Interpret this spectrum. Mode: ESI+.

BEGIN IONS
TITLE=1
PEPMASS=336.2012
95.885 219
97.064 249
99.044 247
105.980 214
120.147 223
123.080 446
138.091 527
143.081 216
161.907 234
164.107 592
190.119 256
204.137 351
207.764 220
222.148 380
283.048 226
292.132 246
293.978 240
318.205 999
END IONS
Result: Low-mass fragments fit 143.081 C6H11N2O2+, 123.080 C8H11O+, 99.044 C5H7O2+. No confident formula. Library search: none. Eluted at 14.3 min.

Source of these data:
MS platform: LTQ Velos ETD
Sample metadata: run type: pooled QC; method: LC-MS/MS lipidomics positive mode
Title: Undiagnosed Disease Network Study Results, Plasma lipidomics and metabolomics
